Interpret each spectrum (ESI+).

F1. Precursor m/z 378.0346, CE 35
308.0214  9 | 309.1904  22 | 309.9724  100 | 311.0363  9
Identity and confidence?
Likely inorganic or metal-containing ion. This scan alone may not settle the call. It comes off at 1879 s.

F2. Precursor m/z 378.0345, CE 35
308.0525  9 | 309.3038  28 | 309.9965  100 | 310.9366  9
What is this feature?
Likely inorganic or metal-containing ion. This scan alone may not settle the call. It comes off at 1875 s.

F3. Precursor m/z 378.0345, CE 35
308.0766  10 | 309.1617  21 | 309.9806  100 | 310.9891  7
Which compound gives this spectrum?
Likely inorganic or metal-containing ion. This scan alone may not settle the call. It comes off at 1873 s.

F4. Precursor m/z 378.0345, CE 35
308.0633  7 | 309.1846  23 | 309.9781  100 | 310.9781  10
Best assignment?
Likely inorganic or metal-containing ion. It comes off at 1871 s.

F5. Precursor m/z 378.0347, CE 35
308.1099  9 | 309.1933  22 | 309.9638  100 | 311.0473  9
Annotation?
Likely inorganic or metal-containing ion. This scan alone may not settle the call. It comes off at 1883 s.

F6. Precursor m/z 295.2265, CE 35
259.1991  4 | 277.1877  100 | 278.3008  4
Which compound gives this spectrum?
Best ion formula, uncertain: C18H31O3+. This scan alone may not settle the call. Much of the strong signal is not assigned to this ion. It comes off at 1882 s.

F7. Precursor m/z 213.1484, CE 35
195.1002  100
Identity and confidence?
Best ion formula, uncertain: C12H21O3+. This scan alone may not settle the call. Much of the strong signal is not assigned to this ion. It comes off at 1882 s.

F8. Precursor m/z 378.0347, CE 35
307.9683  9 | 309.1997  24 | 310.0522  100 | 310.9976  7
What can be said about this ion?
Likely inorganic or metal-containing ion. This scan alone may not settle the call. It comes off at 1877 s.

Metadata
Listed for the study as a whole: Jatropha curcas, blank sample
Acquired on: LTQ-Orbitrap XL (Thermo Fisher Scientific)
This injection: tissue: fruit; isolate: KDRI2022_SE15_JC0002; dev stage: stage 2; organism: Jatropha curcas
Project: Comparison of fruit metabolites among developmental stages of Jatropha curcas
